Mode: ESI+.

{"title": "S1", "selected_ion_mz": 389.2678, "peakList": [[105.068,18,"C8H9+"],[107.086,26,"C8H11+"],[119.085,18,"C9H11+"],[133.101,29,"C10H13+"],[135.116,18,"C10H15+"],[145.102,29,"C11H13+"],[147.116,37,"C11H15+"],[159.116,27,"C12H15+"],[161.131,24,"C12H17+"],[173.132,18,"C13H17+"],[199.147,25,"C15H19+"],[211.147,15,"C16H19+"],[213.163,30,"C16H21+"],[247.167,21,"C16H23O2+"],[261.184,18,"C17H25O2+"],[319.239,16],[335.234,17,"C24H31O+ (loss of 3 H2O)"],[337.251,19],[353.246,32,"C24H33O2+ (loss of 2 H2O)"],[355.262,100],[356.266,16],[371.256,19,"C24H35O3+ (loss of H2O)"]]}
Composition C24H37O4+; not identified further. It comes off at 375 s.

{"title": "S2", "selected_ion_mz": 552.3525, "peakList": [[96.045,15,"C5H6NO+"],[144.065,79,"C6H10NO3+"],[161.092,10],[171.116,12,"C13H15+"],[209.134,21,"C16H17+"],[227.142,10,"C16H19O+"],[227.177,16,"C17H23+"],[244.117,12,"C11H18NO5+"],[319.244,11,"C17H35O5+"],[335.231,12],[337.250,100],[338.254,12],[355.262,22,"C24H35O2+"],[451.299,12],[462.297,12,"C30H40NO3+ (loss of H10O5)"],[480.304,15],[486.325,11,"C29H44NO5+ (loss of CH6O3)"],[498.318,27,"C30H44NO5+ (loss of 3 H2O)"],[499.330,11,"C27H47O8+ (loss of C3H3N)"],[516.333,13,"C30H46NO6+ (loss of 2 H2O)"],[534.342,18,"C30H48NO7+ (loss of H2O)"],[552.350,24,"precursor"]]}
Ion formula probably C30H50NO8+. Class: Steroids and steroid derivatives. It comes off at 352 s.
Candidates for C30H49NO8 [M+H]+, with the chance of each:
  CC(CCC(=O)NC(CCCC(=O)O)C(=O)O)C1CCC2C3C(O)CC4CC(O)CCC4(C)C3CC(O)C12C (in silico), p=12%
  not listed, p=88%

{"title": "S3", "selected_ion_mz": 607.3092, "peakList": [[122.060,10,"C7H8NO+"],[137.055,7,"C3H9N2O4+"],[151.040,10,"C8H7O3+"],[164.070,8,"C9H10NO2+"],[166.091,7],[180.101,100,"C10H14NO2+"],[181.105,24],[182.078,12,"C4H12N3O5+"],[204.088,10,"C8H14NO5+"],[258.134,7,"C12H20NO5+"],[287.139,11,"C16H19N2O3+"],[289.153,23],[290.157,7],[301.154,60],[302.156,23],[303.171,24],[317.147,11],[319.080,10],[484.246,11],[485.233,9],[486.232,7,"C30H32NO5+"],[604.417,12]]}
Ion C33H43N4O7+, likely [M+H]+ of C33H42N4O7; structure open. This scan alone may not settle the call. It comes off at 353 s.

{"title": "S4", "selected_ion_mz": 371.2562, "peakList": [[105.069,11,"C8H9+"],[107.085,14,"C8H11+"],[119.085,13,"C9H11+"],[133.100,18,"C10H13+"],[145.100,23,"C11H13+"],[147.116,17,"C11H15+"],[157.100,11,"C12H13+"],[159.116,23,"C12H15+"],[161.131,12,"C12H17+"],[171.115,15,"C13H15+"],[173.132,12,"C13H17+"],[185.131,14,"C14H17+"],[199.147,13,"C15H19+"],[211.146,10,"C16H19+"],[213.162,33,"C16H21+"],[227.178,12,"C17H23+"],[241.193,9,"C18H25+"],[245.152,9,"C16H21O2+"],[247.168,13,"C16H23O2+"],[261.183,11,"C17H25O2+"],[355.262,100],[356.264,20]]}
Composition C24H35O3+; not identified further. It comes off at 361 s.

{"title": "S5", "selected_ion_mz": 389.2659, "peakList": [[119.086,42,"C9H11+"],[121.097,39],[131.083,39],[133.100,41,"C10H13+"],[143.085,51,"C11H11+"],[145.100,66,"C11H13+"],[147.115,48,"C11H15+"],[157.101,77,"C12H13+"],[159.115,45,"C12H15+"],[161.132,72,"C12H17+"],[169.098,40],[185.131,80,"C14H17+"],[197.129,44],[199.146,66,"C15H19+"],[211.146,53,"C16H19+"],[225.161,42],[227.136,43],[307.241,58,"C23H31+ (loss of CH6O4)"],[335.237,51,"C24H31O+ (loss of 3 H2O)"],[353.242,100],[355.260,48],[371.252,43]]}
Ion formula probably C24H37O4+. Class: Steroids and steroid derivatives. It comes off at 346 s.

{"title": "S6", "selected_ion_mz": 799.5712, "peakList": [[131.084,6,"C10H11+"],[133.085,8],[144.078,6],[182.072,7],[191.081,6],[237.151,8],[245.155,8,"C16H21O2+"],[255.163,9],[257.188,6,"C18H25O+"],[267.183,7,"C12H27O6+"],[337.249,7,"C24H33O+"],[347.191,7],[353.248,7,"C24H33O2+"],[355.262,100,"C24H35O2+"],[356.266,21],[371.257,23,"C24H35O3+"],[372.262,9],[373.270,25,"C24H37O3+"],[374.276,13],[389.197,8,"C22H29O6+"],[390.219,11],[391.191,10,"C25H27O4+"]]}
Ion formula probably C48H79O9+. Another ion of the same compound would help confirm this. It comes off at 365 s.

{"title": "S7", "selected_ion_mz": 391.2841, "peakList": [[105.070,7,"C8H9+"],[107.085,9,"C8H11+"],[119.085,9,"C9H11+"],[133.101,10,"C10H13+"],[145.101,17,"C11H13+"],[147.116,16,"C11H15+"],[159.116,13,"C12H15+"],[161.132,11,"C12H17+"],[171.117,8,"C13H15+"],[173.132,10,"C13H17+"],[175.147,7,"C13H19+"],[199.148,10,"C15H19+"],[207.137,10,"C13H19O2+"],[213.163,18,"C16H21+"],[215.178,7,"C16H23+"],[227.179,7,"C17H23+"],[241.194,9,"C18H25+"],[261.184,7,"C17H25O2+"],[319.241,11,"C24H31+ (loss of H8O4)"],[337.251,21,"C24H33O+ (loss of 3 H2O)"],[355.263,100,"C24H35O2+ (loss of 2 H2O)"],[356.266,19]]}
Likely cholic acid, CC(CCC(=O)O)C1CCC2C3C(O)CC4CC(O)CCC4(C)C3CC(O)C12C or a close isomer (C24H40O5, [M+H-H2O]+). It comes off at 364 s.
Candidates, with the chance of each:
  cholic acid, CC(CCC(=O)O)C1CCC2C3C(O)CC4CC(O)CCC4(C)C3CC(O)C12C as [M+H-H2O]+, p=35%
  CC(CCC(=O)O)C1CCC2C3CCC4CC(O)CCC4(C)C34OC4CC12C as [M+H]+, p=4%
  3beta-Hydroxy-11-oxo-5beta-cholan-24-oic Acid, CC(CCC(=O)O)C1CCC2C3CCC4CC(O)CCC4(C)C3C(=O)CC12C as [M+H]+, p=4%
  CC(CCC(=O)O)C1CCC2C3C(O)CC4CC(O)CCC4(C)C3C(O)CC12C as [M+H-H2O]+, p=4%
  3alpha,12alpha,15alpha-Trihydroxy-5beta-cholan-24-oic Acid, CC(CCC(=O)O)C1CC(O)C2C3CCC4CC(O)CCC4(C)C3CC(O)C12C as [M+H-H2O]+, p=4%
  not listed, p=49%

{"title": "S8", "selected_ion_mz": 407.2762, "peakList": [[133.101,19,"C10H13+"],[145.100,42,"C11H13+"],[147.117,19,"C11H15+"],[159.116,20,"C12H15+"],[171.115,28,"C13H15+"],[197.132,43,"C15H17+"],[199.146,23,"C15H19+"],[211.147,24,"C16H19+"],[213.161,66],[225.161,22],[243.138,22],[257.153,19],[307.240,55,"C23H31+"],[325.250,29,"C23H33O+ (loss of CH6O4)"],[335.233,33,"C24H31O+ (loss of H8O4)"],[353.244,100,"C24H33O2+ (loss of 3 H2O)"],[354.247,25],[369.238,20],[371.252,26],[375.068,62],[376.073,20],[405.116,28]]}
Likely 3-alpha-7-beta-12-keto, CC(CCC(=O)O)C1CCC2C3C(O)CC4CC(O)CCC4(C)C3CC(=O)C12C or a close isomer (C24H38O5, [M+H]+). Class: Steroids and steroid derivatives. It comes off at 351 s.
Candidates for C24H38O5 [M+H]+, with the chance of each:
  3-alpha-7-beta-12-keto, CC(CCC(=O)O)C1CCC2C3C(O)CC4CC(O)CCC4(C)C3CC(=O)C12C, p=45%
  CC(CCC(=O)O)C1CC(=O)C2C3CCC4CC(O)CCC4(C)C3CC(O)C12C, p=5%
  not listed, p=50%

{"title": "S9", "selected_ion_mz": 498.2855, "peakList": [[126.021,51,"C2H8NO3S+"],[145.102,34,"C11H13+"],[162.112,77,"C7H16NO3+"],[185.132,28,"C14H17+"],[199.147,63,"C15H19+"],[208.062,42],[209.129,29],[211.144,39],[213.161,52],[227.142,43,"C16H19O+"],[227.176,29],[228.143,31,"C12H22NOS+"],[287.139,31],[319.238,37,"C24H31+"],[320.242,43],[337.250,100,"C24H33O+"],[338.250,41],[339.261,27],[441.315,31],[442.320,45],[462.261,93],[464.281,26]]}
Ion formula probably C26H44NO6S+. Class: Steroids and steroid derivatives. It comes off at 354 s.

{"title": "S10", "selected_ion_mz": 466.1965, "peakList": [[135.115,18,"C10H15+"],[145.100,20,"C11H13+"],[159.116,19,"C12H15+"],[163.086,29,"C9H11N2O+"],[173.093,18,"C7H13N2O3+"],[174.094,26],[189.101,22,"C11H13N2O+"],[199.151,22],[213.164,18,"C16H21+"],[253.193,23],[273.124,20,"C15H17N2O3+"],[285.123,39,"C16H17N2O3+"],[286.121,18],[304.117,45,"C16H18NO5+"],[343.124,27],[355.263,51],[356.263,27],[392.157,23,"C22H22N3O4+ (loss of C3H6O2)"],[406.176,90,"C23H24N3O4+ (loss of C2H4O2)"],[407.182,37],[451.174,32],[466.197,100,"precursor"]]}
Ion formula probably C25H28N3O6+. This scan alone may not settle the call. It comes off at 374 s.
Candidates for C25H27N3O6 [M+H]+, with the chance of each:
  Uroerythrin, C=CC1=C(C)C(=O)N=C1C=c1[nH]c(=Cc2[nH]c(O)c(C)c2CCC(=O)O)c(CCC(=O)O)c1C, p=15%
  C=CC1=C(C)C(C=c2[nH]c(=Cc3[nH]c(O)c(C)c3CCC(=O)O)c(CCC(=O)O)c2C)=NC1=O, p=5%
  C=CC1=C(C)C(=O)NC1=Cc1[nH]c(C=C2NC(=O)C(C)=C2CCC(=O)O)c(CCC(=O)O)c1C, p=4%
  C=CC1=C(C)C(=Cc2[nH]c(C=C3NC(=O)C(C)=C3CCC(=O)O)c(CCC(=O)O)c2C)NC1=O, p=4%
  not listed, p=72%

{"title": "S11", "selected_ion_mz": 480.3312, "peakList": [[121.100,17,"C9H13+"],[145.100,15,"C11H13+"],[159.116,22,"C12H15+"],[172.096,32,"C8H14NO3+"],[173.133,19,"C13H17+"],[184.071,15],[199.148,14,"C15H19+"],[209.131,27,"C16H17+"],[213.162,25,"C16H21+"],[227.142,20,"C16H19O+"],[227.179,26,"C17H23+"],[229.157,17,"C16H21O+"],[255.209,15,"C19H27+"],[273.220,48,"C19H29O+"],[293.224,14],[301.219,17,"C20H29O2+"],[319.228,100,"C20H31O3+"],[320.230,21],[337.252,45,"C24H33O+"],[426.299,82,"C27H40NO3+ (loss of 3 H2O)"],[427.301,31],[477.404,17]]}
Ion C27H46NO6+, likely [M+H]+ of C27H45NO6; structure open. Class: Steroids and steroid derivatives. It comes off at 387 s.
Candidates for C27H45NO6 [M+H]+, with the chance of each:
  CC(NC(=O)CCC(C)C1C(O)CC2C3C(O)CC4CC(O)CCC4(C)C3CCC21C)C(=O)O (in silico), p=4%
  Cholylsarcosine, CC(CCC(=O)N(C)CC(=O)O)C1CCC2C3C(O)CC4CC(O)CCC4(C)C3CC(O)C12C, p=4%
  CC(CCC(=O)NCCC(=O)O)C1CCC2C3C(O)CC4CC(O)CCC4(C)C3CC(O)C12C, p=3%
  not listed, p=89%

{"title": "S12", "selected_ion_mz": 513.2989, "peakList": [[105.070,8,"C8H9+"],[119.084,12,"C9H11+"],[130.085,23,"C6H12NO2+"],[131.087,10],[133.101,10,"C10H13+"],[144.101,25,"C7H14NO2+"],[147.079,8,"C10H11O+"],[148.096,7,"C6H14NO3+"],[161.131,7,"C12H17+"],[162.112,7,"C7H16NO3+"],[183.065,11,"C9H11O4+"],[189.164,13,"C14H21+"],[190.167,7],[203.175,14,"C10H23N2O2+"],[231.175,8,"C16H23O+"],[274.110,16],[333.207,17],[337.251,11],[355.262,7],[378.264,7],[427.275,6],[513.298,100,"precursor"]]}
Ion formula probably C26H45N2O6S+. It comes off at 369 s.
Candidates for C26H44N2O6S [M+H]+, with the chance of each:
  CCCCCCCC=CC=CC=CC(CC(=O)OC(CC(=O)[O-])C[N+](C)(C)C)SCC(N)C(=O)O (in silico), p=15%
  not listed, p=85%

{"title": "S13", "selected_ion_mz": 530.3578, "peakList": [[110.071,38,"C5H8N3+"],[122.071,11,"C6H8N3+"],[133.085,4],[145.132,3],[156.077,100,"C6H10N3O2+"],[157.079,10],[254.201,4],[337.244,3],[355.261,6],[373.276,4],[448.334,4,"C29H42N3O+ (loss of CH6O4)"],[465.252,3],[466.344,6,"C29H44N3O2+ (loss of CH2O2 + H2O)"],[467.347,3],[494.338,37,"C30H44N3O3+ (loss of 2 H2O)"],[495.338,9],[512.347,82,"C30H46N3O4+ (loss of H2O)"],[513.350,27],[514.350,5],[515.376,5],[528.324,6],[530.357,68,"precursor"]]}
Likely His-CDCA, CC(CCC(=O)NC(Cc1cnc[nH]1)C(=O)O)C1CCC2C3C(O)CC4CC(O)CCC4(C)C3CCC12C or a close isomer (C30H47N3O5, [M+H]+). Class: Steroids and steroid derivatives. It comes off at 372 s.

{"title": "S14", "selected_ion_mz": 402.2835, "peakList": [[95.085,11,"C7H11+"],[107.085,9,"C8H11+"],[121.100,13,"C9H13+"],[135.114,4],[137.131,19,"C10H17+"],[143.087,3,"C11H11+"],[144.101,16,"C7H14NO2+"],[145.047,4],[145.101,3],[155.143,37,"C10H19O+"],[156.143,5],[163.147,31,"C12H19+"],[164.150,4],[181.157,10,"C12H21O+"],[199.167,8],[241.179,7,"C14H25O3+"],[325.198,11,"C18H29O5+ (loss of C3H11NO)"],[343.214,3,"C18H31O6+ (loss of C3H9N)"],[351.230,5],[369.234,4],[375.071,5],[402.283,100,"precursor"]]}
Ion C21H40NO6+, likely [M+H]+ of C21H39NO6; structure open. It comes off at 360 s.

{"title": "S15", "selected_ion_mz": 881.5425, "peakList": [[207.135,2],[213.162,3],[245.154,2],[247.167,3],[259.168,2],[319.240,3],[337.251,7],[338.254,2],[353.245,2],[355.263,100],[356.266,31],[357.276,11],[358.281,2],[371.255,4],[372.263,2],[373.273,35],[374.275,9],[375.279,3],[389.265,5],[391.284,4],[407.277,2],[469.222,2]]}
Ion formula probably C49H78NaO12+. Another ion of the same compound would help confirm this. It comes off at 371 s.

{"title": "S16", "selected_ion_mz": 389.2679, "peakList": [[133.101,18,"C10H13+"],[145.100,21,"C11H13+"],[157.100,21,"C12H13+"],[159.116,19,"C12H15+"],[175.111,17,"C12H15O+"],[183.116,17,"C14H15+"],[185.131,16,"C14H17+"],[197.131,20,"C15H17+"],[199.147,16,"C15H19+"],[209.131,19,"C16H17+"],[211.147,16,"C16H19+"],[225.163,16,"C17H21+"],[227.142,23,"C16H19O+"],[235.147,17],[245.152,22,"C16H21O2+"],[253.157,16],[271.168,17,"C18H23O2+"],[317.225,26,"C24H29+ (loss of H8O4)"],[335.236,82,"C24H31O+ (loss of 3 H2O)"],[353.247,100,"C24H33O2+ (loss of 2 H2O)"],[354.249,19],[371.257,24,"C24H35O3+ (loss of H2O)"]]}
[M+H-H2O]+ of C24H38O5, probably 7-Ketodeoxycholic acid, CC(CCC(=O)O)C1CCC2C3C(=O)CC4CC(O)CCC4(C)C3CC(O)C12C. Class: Steroids and steroid derivatives. It comes off at 392 s.
Candidates, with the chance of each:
  7-Ketodeoxycholic acid, CC(CCC(=O)O)C1CCC2C3C(=O)CC4CC(O)CCC4(C)C3CC(O)C12C as [M+H-H2O]+, p=74%
  9(11),(5beta)-Cholenic acid-3alpha-ol-12-one, CC(CCC(=O)O)C1CCC2C3CCC4CC(O)CCC4(C)C3=CC(=O)C12C as [M+H]+, p=4%
  not listed, p=22%

{"title": "S17", "selected_ion_mz": 813.5515, "peakList": [[245.153,3],[323.236,3],[335.237,6,"C24H31O+"],[337.251,7,"C24H33O+"],[351.231,8,"C24H31O2+"],[353.247,20,"C24H33O2+"],[354.250,4],[355.263,100,"C24H35O2+"],[356.266,10],[369.242,9,"C24H33O3+"],[371.258,39,"C24H35O3+"],[372.261,9],[373.274,42,"C24H37O3+"],[374.276,4],[387.253,16,"C24H35O4+"],[388.256,4],[389.269,37,"C24H37O4+"],[390.271,8],[391.283,4,"C24H39O4+"],[405.263,6,"C24H37O5+"],[407.279,16,"C24H39O5+"],[408.281,3]]}
Ion formula probably C48H77O10+. It comes off at 369 s.

{"title": "S18", "selected_ion_mz": 799.5712, "peakList": [[183.121,9],[227.144,15,"C16H19O+"],[255.157,10,"C14H23O4+"],[255.209,10,"C19H27+"],[300.146,9],[337.252,23,"C24H33O+"],[353.248,12,"C24H33O2+"],[355.262,100,"C24H35O2+"],[356.263,48],[357.274,14],[371.257,27,"C24H35O3+"],[373.271,37,"C24H37O3+"],[374.276,15],[375.253,9,"C23H35O4+"],[391.183,14],[391.214,9,"C22H31O6+"],[392.226,9],[393.188,9],[393.227,20,"C22H33O6+"],[395.189,9,"C24H27O5+"],[427.267,10],[561.363,9]]}
Ion formula probably C48H79O9+. Another ion of the same compound would help confirm this. It comes off at 366 s.

{"title": "S19", "selected_ion_mz": 389.2687, "peakList": [[105.070,14,"C8H9+"],[107.085,16,"C8H11+"],[119.085,18,"C9H11+"],[133.101,16,"C10H13+"],[145.101,22,"C11H13+"],[147.116,20,"C11H15+"],[157.101,16,"C12H13+"],[159.117,26,"C12H15+"],[161.132,14,"C12H17+"],[173.132,19,"C13H17+"],[199.148,20,"C15H19+"],[211.147,16,"C16H19+"],[213.164,22,"C16H21+"],[227.142,21,"C16H19O+"],[229.158,14,"C16H21O+"],[245.154,13,"C16H21O2+"],[335.237,26,"C24H31O+ (loss of 3 H2O)"],[337.251,21],[353.247,57,"C24H33O2+ (loss of 2 H2O)"],[355.263,100],[356.266,18],[371.258,30,"C24H35O3+ (loss of H2O)"]]}
Composition C24H37O4+; not identified further. It comes off at 368 s.

{"title": "S20", "selected_ion_mz": 391.2838, "peakList": [[105.069,9,"C8H9+"],[107.085,9,"C8H11+"],[119.085,8,"C9H11+"],[133.101,10,"C10H13+"],[145.101,17,"C11H13+"],[147.116,16,"C11H15+"],[149.095,6,"C10H13O+"],[157.101,7,"C12H13+"],[159.116,14,"C12H15+"],[161.132,11,"C12H17+"],[171.116,7,"C13H15+"],[173.132,8,"C13H17+"],[185.132,6,"C14H17+"],[199.148,10,"C15H19+"],[207.137,10,"C13H19O2+"],[213.163,20,"C16H21+"],[241.194,9,"C18H25+"],[261.184,8,"C17H25O2+"],[319.241,10,"C24H31+ (loss of H8O4)"],[337.251,17,"C24H33O+ (loss of 3 H2O)"],[355.263,100,"C24H35O2+ (loss of 2 H2O)"],[356.266,18]]}
Likely cholic acid, CC(CCC(=O)O)C1CCC2C3C(O)CC4CC(O)CCC4(C)C3CC(O)C12C or a close isomer (C24H40O5, [M+H-H2O]+). Class: Steroids and steroid derivatives. It comes off at 364 s.
Candidates, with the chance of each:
  cholic acid, CC(CCC(=O)O)C1CCC2C3C(O)CC4CC(O)CCC4(C)C3CC(O)C12C as [M+H-H2O]+, p=35%
  CC(CCC(=O)O)C1CCC2C3CCC4CC(O)CCC4(C)C34OC4CC12C as [M+H]+, p=4%
  3beta-Hydroxy-11-oxo-5beta-cholan-24-oic Acid, CC(CCC(=O)O)C1CCC2C3CCC4CC(O)CCC4(C)C3C(=O)CC12C as [M+H]+, p=4%
  CC(CCC(=O)O)C1CCC2C3C(O)CC4CC(O)CCC4(C)C3C(O)CC12C as [M+H-H2O]+, p=4%
  3alpha,12alpha,15alpha-Trihydroxy-5beta-cholan-24-oic Acid, CC(CCC(=O)O)C1CC(O)C2C3CCC4CC(O)CCC4(C)C3CC(O)C12C as [M+H-H2O]+, p=4%
  not listed, p=49%

{"title": "S21", "selected_ion_mz": 379.2943, "peakList": [[129.070,20,"C10H9+"],[135.079,20,"C9H11O+"],[147.080,43,"C10H11O+"],[151.074,27,"C9H11O2+"],[157.100,17,"C12H13+"],[161.095,23,"C11H13O+"],[163.074,41,"C10H11O2+"],[171.116,23,"C13H15+"],[175.074,40,"C11H11O2+"],[175.111,30,"C12H15O+"],[185.095,18,"C13H13O+"],[185.132,19,"C14H17+"],[189.089,16,"C12H13O2+"],[203.106,23,"C13H15O2+"],[227.177,18,"C12H23N2O2+"],[245.188,40],[255.172,29,"C13H23N2O3+"],[273.184,45],[344.257,100,"C22H34NO2+ (loss of H2O + NH3)"],[345.260,17],[361.283,88,"C22H37N2O2+ (loss of H2O)"],[362.288,22]]}
Ion C22H39N2O3+, likely [M+H]+ of C22H38N2O3; structure open. It comes off at 388 s.

{"title": "S22", "selected_ion_mz": 314.2310, "peakList": [[85.030,11],[105.071,22,"C8H9+"],[109.100,15,"C8H13+"],[129.077,11],[135.117,14,"C10H15+"],[144.099,48],[147.114,13],[153.126,60,"C10H17O+"],[157.047,56],[162.112,13,"C7H16NO3+"],[171.138,19,"C10H19O2+"],[181.075,13],[209.079,13],[212.092,13],[212.200,100,"C13H26NO+"],[213.203,17],[224.143,16],[226.179,11,"C13H24NO2+ (loss of C4H8O2)"],[227.114,23],[255.157,88,"C14H23O4+ (loss of C3H9N)"],[256.159,19],[314.231,81,"precursor"]]}
Ion formula probably C17H32NO4+. It comes off at 353 s.

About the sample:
Organisms in the study include: Homo sapiens, Rattus norvegicus
MS platform: maXis
Preparation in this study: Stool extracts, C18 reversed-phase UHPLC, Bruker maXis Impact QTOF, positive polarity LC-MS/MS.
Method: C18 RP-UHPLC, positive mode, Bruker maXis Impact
Material: stool
Project: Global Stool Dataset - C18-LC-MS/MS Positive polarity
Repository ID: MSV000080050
